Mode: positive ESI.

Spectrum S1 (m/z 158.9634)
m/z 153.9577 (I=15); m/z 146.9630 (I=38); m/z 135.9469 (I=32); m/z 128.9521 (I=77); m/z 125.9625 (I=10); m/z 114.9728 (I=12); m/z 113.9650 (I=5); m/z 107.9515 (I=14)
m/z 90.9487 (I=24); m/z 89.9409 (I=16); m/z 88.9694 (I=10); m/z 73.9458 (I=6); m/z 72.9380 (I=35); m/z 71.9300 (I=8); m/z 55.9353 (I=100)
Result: Reads as inorganic or metal-containing ion. Confidence 0.80. Retention time: 233 s.

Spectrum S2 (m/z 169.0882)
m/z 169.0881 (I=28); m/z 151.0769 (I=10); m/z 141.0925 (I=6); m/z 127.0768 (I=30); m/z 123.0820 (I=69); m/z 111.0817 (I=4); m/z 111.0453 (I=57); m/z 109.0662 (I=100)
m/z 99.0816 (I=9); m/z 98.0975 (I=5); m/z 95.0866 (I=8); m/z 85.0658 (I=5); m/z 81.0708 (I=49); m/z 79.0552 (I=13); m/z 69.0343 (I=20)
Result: Neutral losses: H2O to 151.0769, C2H2O to 127.0768, CH2O2 to 123.0820, C2H4O2 to 109.0662. Low-mass fragments fit 95.0866 C7H11+, 85.0658 C5H9O+, 81.0708 C6H9+, 79.0552 C6H7+, 69.0343 C4H5O+. Retention time: 238 s.

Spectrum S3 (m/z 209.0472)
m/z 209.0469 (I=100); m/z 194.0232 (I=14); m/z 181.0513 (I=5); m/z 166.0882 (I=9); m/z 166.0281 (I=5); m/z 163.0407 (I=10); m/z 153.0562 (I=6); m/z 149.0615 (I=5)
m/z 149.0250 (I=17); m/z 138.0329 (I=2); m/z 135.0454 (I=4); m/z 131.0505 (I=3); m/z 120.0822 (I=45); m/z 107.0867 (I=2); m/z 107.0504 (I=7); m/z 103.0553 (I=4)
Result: Neutral losses: CO to 181.0513, CH2O2 to 163.0407, C2H4O2 to 149.0250. Retention time: 237 s.

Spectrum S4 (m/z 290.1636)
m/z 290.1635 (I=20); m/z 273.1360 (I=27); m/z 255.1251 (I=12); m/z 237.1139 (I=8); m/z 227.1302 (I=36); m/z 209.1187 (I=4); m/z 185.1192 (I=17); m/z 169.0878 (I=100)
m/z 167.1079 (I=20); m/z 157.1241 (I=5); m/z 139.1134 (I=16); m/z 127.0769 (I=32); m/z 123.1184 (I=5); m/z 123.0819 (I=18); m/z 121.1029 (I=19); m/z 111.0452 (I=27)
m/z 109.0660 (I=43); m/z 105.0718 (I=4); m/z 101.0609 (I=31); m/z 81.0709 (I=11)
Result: Neutral losses: NH3 to 273.1360, H2O + NH3 to 255.1251. Low-mass fragments fit 81.0709 C6H9+. Retention time: 242 s.

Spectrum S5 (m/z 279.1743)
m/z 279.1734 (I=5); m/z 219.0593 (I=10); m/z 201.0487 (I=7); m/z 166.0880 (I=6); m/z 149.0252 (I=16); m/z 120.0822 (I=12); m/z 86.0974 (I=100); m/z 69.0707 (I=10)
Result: Low-mass fragments fit 86.0974 C5H12N+, 69.0707 C5H9+. Commonly read as 86.0974 (leucine or isoleucine immonium), though other structures fit. Retention time: 238 s.

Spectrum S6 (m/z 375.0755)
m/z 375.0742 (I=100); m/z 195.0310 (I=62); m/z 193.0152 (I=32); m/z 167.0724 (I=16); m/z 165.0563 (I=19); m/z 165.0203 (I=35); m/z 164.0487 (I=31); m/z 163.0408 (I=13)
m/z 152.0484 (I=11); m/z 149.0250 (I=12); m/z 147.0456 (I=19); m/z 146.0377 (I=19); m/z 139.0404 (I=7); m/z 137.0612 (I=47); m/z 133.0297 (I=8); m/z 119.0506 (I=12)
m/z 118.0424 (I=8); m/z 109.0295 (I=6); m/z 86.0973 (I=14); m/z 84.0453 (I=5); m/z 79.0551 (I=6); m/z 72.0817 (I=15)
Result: Low-mass fragments fit 86.0973 C5H12N+, 84.0453 C4H6NO+, 79.0551 C6H7+, 72.0817 C4H10N+. Commonly read as 86.0973 (leucine or isoleucine immonium), though other structures fit. Candidate ion formulas, none certain: C16H15N4O5S+ (100% of fragment height). Retention time: 239 s.

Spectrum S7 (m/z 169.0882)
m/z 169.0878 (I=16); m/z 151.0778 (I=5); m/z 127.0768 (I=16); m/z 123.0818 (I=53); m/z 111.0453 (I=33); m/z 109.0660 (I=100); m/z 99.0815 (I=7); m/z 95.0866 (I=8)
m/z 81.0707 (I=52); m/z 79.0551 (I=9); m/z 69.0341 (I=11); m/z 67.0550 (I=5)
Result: Neutral losses: C2H2O to 127.0768, CH2O2 to 123.0818, C2H4O2 to 109.0660. Low-mass fragments fit 99.0815 C6H11O+, 95.0866 C7H11+, 81.0707 C6H9+, 79.0551 C6H7+, 69.0341 C4H5O+, 67.0550 C5H7+. Retention time: 231 s.

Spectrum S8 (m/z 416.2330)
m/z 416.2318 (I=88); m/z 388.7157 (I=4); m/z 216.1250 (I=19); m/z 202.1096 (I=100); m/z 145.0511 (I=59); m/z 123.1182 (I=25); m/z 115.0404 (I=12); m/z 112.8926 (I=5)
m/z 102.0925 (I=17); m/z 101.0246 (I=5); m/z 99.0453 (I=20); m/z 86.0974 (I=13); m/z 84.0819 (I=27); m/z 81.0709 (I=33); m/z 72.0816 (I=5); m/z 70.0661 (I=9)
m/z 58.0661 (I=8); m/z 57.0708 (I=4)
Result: Low-mass fragments fit 86.0974 C5H12N+, 81.0709 C6H9+, 70.0661 C4H8N+, 58.0661 C3H8N+. Retention time: 238 s.

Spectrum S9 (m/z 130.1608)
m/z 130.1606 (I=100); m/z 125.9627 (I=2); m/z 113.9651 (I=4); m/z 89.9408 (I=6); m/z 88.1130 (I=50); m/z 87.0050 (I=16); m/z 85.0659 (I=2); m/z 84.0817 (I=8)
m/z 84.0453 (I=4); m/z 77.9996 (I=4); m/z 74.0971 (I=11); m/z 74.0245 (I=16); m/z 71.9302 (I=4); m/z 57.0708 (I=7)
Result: Neutral losses: C3H6 to 88.1130, C4H8 to 74.0971. Low-mass fragments fit 88.1130 C5H14N+, 74.0971 C4H12N+, 57.0708 C4H9+. Retention time: 239 s.

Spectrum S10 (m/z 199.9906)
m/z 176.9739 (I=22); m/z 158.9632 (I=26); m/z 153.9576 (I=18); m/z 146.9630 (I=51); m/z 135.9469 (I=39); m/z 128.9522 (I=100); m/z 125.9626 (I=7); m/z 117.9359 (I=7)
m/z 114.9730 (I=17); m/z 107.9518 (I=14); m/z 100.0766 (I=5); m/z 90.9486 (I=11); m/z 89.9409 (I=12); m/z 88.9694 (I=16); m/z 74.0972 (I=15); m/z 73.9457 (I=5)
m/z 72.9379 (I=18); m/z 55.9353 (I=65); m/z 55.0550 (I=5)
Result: Reads as inorganic or metal-containing ion. Confidence 0.80. Retention time: 232 s.

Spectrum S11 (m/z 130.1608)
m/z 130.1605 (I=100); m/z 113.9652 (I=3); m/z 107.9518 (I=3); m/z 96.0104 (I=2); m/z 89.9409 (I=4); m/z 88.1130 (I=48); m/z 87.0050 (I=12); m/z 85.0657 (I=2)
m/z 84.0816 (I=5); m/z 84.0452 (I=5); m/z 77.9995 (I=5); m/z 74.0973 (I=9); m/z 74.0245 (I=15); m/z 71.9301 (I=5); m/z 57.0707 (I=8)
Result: Neutral losses: C3H6 to 88.1130, C4H8 to 74.0973. Low-mass fragments fit 88.1130 C5H14N+, 74.0973 C4H12N+, 57.0707 C4H9+. Retention time: 231 s.

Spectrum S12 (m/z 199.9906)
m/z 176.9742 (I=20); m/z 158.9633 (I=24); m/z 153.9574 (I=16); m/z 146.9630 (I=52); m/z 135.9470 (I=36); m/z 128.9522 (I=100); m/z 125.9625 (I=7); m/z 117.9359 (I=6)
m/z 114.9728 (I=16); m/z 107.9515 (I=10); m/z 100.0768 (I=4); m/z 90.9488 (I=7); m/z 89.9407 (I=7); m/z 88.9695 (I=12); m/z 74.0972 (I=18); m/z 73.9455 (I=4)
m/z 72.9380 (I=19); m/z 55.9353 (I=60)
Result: Reads as inorganic or metal-containing ion. Confidence 0.80. Retention time: 240 s.

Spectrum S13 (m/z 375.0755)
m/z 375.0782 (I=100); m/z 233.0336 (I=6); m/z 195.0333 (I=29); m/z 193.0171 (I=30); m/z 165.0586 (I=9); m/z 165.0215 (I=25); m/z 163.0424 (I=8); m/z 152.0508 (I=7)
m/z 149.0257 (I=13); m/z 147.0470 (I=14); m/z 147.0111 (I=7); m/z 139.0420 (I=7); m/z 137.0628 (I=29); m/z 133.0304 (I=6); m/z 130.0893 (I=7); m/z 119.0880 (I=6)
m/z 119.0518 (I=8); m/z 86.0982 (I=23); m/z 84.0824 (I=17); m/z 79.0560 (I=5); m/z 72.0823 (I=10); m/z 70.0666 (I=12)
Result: Candidate ion formulas, none certain: C16H15N4O5S+ (74% of fragment height). Retention time: 243 s.

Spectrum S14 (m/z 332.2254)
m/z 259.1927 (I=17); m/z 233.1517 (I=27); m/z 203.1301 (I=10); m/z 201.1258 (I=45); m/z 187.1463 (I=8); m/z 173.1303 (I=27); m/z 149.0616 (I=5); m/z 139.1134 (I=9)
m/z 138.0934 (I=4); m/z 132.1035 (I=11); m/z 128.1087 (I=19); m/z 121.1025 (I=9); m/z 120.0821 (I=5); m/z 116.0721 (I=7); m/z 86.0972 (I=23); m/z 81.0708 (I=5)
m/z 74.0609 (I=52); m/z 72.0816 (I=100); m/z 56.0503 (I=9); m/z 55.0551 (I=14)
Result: Low-mass fragments fit 86.0972 C5H12N+, 74.0609 C3H8NO+, 72.0816 C4H10N+, 56.0503 C3H6N+, 55.0551 C4H7+. Commonly read as 86.0972 (leucine or isoleucine immonium), though other structures fit. Retention time: 230 s.

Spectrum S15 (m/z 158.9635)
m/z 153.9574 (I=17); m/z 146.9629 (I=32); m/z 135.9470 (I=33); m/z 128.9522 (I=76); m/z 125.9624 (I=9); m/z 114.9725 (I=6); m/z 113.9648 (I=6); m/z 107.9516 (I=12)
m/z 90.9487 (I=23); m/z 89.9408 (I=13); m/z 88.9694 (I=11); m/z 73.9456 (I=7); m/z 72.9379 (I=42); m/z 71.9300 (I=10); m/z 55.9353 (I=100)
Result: Reads as inorganic or metal-containing ion. Confidence 0.80. Retention time: 241 s.

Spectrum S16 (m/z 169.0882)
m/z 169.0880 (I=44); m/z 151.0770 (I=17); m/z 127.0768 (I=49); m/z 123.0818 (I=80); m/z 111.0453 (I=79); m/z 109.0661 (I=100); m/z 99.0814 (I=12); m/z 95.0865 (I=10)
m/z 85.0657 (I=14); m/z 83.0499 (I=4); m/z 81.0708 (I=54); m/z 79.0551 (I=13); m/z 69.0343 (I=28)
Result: Neutral losses: H2O to 151.0770, C2H2O to 127.0768, CH2O2 to 123.0818, C2H4O2 to 109.0661. Low-mass fragments fit 99.0814 C6H11O+, 95.0865 C7H11+, 85.0657 C5H9O+, 81.0708 C6H9+, 79.0551 C6H7+, 69.0343 C4H5O+. Retention time: 242 s.

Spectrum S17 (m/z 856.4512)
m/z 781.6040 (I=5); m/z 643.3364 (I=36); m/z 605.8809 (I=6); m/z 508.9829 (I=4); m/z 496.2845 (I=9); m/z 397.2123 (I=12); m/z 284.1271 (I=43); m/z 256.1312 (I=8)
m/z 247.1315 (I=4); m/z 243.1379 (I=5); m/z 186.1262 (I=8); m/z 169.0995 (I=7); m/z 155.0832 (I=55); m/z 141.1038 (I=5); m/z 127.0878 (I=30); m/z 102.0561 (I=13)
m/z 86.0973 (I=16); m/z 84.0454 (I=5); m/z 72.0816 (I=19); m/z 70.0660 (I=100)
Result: Low-mass fragments fit 86.0973 C5H12N+, 72.0816 C4H10N+, 70.0660 C4H8N+. Commonly read as 86.0973 (leucine or isoleucine immonium), 70.0660 (proline immonium), though other structures fit. Retention time: 239 s.

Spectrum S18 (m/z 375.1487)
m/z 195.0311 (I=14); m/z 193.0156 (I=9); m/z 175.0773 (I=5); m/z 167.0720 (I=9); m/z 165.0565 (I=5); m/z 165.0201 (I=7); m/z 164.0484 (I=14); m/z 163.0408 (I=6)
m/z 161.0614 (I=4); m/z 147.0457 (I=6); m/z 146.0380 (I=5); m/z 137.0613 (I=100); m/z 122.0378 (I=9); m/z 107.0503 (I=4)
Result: Candidate ion formulas, none certain: C18H23N4O3S+ (100% of fragment height). Retention time: 234 s.

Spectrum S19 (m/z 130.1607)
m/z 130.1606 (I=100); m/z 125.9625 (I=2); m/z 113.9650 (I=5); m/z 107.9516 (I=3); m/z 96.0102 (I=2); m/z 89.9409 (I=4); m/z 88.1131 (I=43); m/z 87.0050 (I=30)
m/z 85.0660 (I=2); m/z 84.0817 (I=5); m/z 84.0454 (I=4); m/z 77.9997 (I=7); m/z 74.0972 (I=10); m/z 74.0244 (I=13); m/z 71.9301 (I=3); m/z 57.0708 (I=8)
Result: Neutral losses: C3H6 to 88.1131, C4H8 to 74.0972. Low-mass fragments fit 88.1131 C5H14N+, 74.0972 C4H12N+, 57.0708 C4H9+. Retention time: 235 s.

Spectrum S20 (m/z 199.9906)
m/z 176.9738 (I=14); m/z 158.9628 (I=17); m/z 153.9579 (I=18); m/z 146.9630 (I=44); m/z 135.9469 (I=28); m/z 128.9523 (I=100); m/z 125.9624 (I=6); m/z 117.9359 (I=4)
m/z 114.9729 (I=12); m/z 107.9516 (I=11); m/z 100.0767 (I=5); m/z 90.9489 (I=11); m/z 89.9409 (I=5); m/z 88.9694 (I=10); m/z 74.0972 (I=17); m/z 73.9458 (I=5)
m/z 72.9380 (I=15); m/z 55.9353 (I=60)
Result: Reads as inorganic or metal-containing ion. Confidence 0.80. Retention time: 236 s.

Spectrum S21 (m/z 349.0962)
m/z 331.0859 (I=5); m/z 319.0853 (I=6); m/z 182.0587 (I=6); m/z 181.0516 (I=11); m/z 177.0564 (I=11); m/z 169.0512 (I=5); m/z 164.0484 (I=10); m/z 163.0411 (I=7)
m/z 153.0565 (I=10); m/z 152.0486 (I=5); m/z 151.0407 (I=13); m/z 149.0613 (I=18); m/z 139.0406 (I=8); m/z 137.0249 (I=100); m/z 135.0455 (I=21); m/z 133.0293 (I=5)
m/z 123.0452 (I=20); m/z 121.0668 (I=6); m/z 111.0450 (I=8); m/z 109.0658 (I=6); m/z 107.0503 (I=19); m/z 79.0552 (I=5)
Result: Low-mass fragments fit 111.0450 C6H7O2+, 109.0658 C7H9O+. Candidate ion formulas, none certain: C15H17N4O4S+ (100% of fragment height). Retention time: 242 s.

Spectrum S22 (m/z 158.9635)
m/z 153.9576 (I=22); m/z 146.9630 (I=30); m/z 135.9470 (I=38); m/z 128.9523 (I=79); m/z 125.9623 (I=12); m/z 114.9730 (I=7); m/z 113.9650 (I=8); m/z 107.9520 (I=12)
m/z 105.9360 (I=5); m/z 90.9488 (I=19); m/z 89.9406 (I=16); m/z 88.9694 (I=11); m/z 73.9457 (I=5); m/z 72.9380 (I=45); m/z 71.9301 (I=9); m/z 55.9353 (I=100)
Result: Reads as inorganic or metal-containing ion. Confidence 0.80. Retention time: 237 s.

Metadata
Source: Mus musculus
MS platform: Q Exactive
Study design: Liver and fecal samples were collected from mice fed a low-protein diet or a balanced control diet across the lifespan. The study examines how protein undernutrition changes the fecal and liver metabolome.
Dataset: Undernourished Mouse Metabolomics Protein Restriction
